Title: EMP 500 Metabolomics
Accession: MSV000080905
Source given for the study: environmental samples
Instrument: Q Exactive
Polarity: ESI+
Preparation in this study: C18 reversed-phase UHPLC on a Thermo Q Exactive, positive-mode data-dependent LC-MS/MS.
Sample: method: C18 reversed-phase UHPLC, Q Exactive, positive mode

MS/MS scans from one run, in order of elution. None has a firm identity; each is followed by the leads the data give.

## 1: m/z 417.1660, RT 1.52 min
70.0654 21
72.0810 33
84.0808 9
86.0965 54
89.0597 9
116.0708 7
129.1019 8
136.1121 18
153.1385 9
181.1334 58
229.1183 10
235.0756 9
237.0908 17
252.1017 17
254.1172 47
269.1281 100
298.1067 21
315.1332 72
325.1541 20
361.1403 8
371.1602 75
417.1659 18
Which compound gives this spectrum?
Mass differences fit CH2O2 to 371.1602. Ion formula probably C21H25N2O7+. Estimated probability 0.64.

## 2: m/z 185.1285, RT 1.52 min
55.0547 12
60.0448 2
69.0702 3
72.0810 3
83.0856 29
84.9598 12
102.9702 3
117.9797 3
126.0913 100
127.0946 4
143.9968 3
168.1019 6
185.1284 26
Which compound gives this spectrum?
C9H17N2O2+; most likely C9H16N2O2 as [M+H]+. No structure assigned. Estimated probability 0.76.

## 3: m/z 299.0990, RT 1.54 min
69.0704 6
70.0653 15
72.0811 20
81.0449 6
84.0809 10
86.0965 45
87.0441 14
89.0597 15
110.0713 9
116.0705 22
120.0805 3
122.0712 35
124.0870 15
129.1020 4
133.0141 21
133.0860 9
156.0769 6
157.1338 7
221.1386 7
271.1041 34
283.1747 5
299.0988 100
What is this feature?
Mass differences fit CO to 271.1041. Low-mass fragments fit 124.0870 C6H10N3+, 122.0712 C6H8N3+, 116.0705 C5H10NO2+, 89.0597 C4H9O2+, 87.0441 C4H7O2+, 86.0965 C5H12N+, 72.0811 C4H10N+, 70.0653 C4H8N+. Commonly read as 89.0597 (polyethylene glycol unit), 86.0965 (leucine or isoleucine immonium), 70.0653 (proline immonium), though other structures fit. Candidate ion formulas, none certain: C11H15N4O6+ 0.16.

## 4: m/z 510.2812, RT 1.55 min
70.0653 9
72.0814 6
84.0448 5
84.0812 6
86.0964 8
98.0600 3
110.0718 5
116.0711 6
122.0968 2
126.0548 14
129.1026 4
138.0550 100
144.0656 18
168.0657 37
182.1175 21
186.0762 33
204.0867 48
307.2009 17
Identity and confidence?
Mass differences fit C8H13NO5 to 307.2009. Ion formula probably C25H40N3O8+. Estimated probability 0.66.

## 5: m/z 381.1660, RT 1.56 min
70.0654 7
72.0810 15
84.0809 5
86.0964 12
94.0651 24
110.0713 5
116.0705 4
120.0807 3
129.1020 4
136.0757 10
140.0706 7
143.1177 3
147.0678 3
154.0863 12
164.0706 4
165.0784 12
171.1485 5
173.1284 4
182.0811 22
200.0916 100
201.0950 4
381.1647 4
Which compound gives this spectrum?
Low-mass fragments fit 154.0863 C8H12NO2+, 140.0706 C7H10NO2+, 136.0757 C8H10NO+, 94.0651 C6H8N+, 86.0964 C5H12N+, 84.0809 C5H10N+, 72.0810 C4H10N+, 70.0654 C4H8N+. Candidate ion formulas, none certain: C18H25N2O7+ 0.20.

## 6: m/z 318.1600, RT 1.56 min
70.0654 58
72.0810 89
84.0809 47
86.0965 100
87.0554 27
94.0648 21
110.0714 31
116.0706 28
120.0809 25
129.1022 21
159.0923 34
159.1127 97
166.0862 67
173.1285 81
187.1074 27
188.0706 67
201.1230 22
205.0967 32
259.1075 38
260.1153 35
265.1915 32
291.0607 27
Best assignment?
Low-mass fragments fit 120.0809 C8H10N+, 116.0706 C5H10NO2+, 110.0714 C5H8N3+, 87.0554 C3H7N2O+, 86.0965 C5H12N+, 84.0809 C5H10N+, 72.0810 C4H10N+, 70.0654 C4H8N+. Commonly read as 120.0809 (phenylalanine immonium), 110.0714 (histidine immonium), 86.0965 (leucine or isoleucine immonium), though other structures fit.

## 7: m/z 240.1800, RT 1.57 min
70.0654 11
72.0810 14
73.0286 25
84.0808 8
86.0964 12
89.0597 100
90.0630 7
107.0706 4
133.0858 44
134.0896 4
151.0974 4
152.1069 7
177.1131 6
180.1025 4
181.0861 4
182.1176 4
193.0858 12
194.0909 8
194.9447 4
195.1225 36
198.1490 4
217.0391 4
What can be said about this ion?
Mass differences fit C2H7N to 195.1225. Fragment formulas: 195.1225 C8H19O5+, 177.1131 C8H17O4+, 152.1069 C9H14NO+, 107.0706 C4H11O3+, 89.0597 C4H9O2+, 73.0286 C3H5O2+. Tentatively 3,6,9,12-Tetraoxatetradecan-1-ol, CCOCCOCCOCCOCCO (C10H22O5, [M+NH4]+). Estimated probability 0.51.
Possible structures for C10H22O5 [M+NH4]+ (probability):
  3,6,9,12-Tetraoxatetradecan-1-ol, CCOCCOCCOCCOCCO 0.51
  other 0.49

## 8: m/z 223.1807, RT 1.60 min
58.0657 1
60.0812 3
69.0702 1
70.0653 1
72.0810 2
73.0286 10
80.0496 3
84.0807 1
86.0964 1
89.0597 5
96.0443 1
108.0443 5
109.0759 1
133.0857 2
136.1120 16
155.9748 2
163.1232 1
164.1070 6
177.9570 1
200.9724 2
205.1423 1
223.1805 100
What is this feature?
Mass differences fit C3H9N to 164.1070. Low-mass fragments fit 164.1070 C10H14NO+, 136.1120 C9H14N+, 109.0759 C6H9N2+, 86.0964 C5H12N+, 80.0496 C5H6N+, 72.0810 C4H10N+, 70.0653 C4H8N+, 60.0812 C3H10N+.
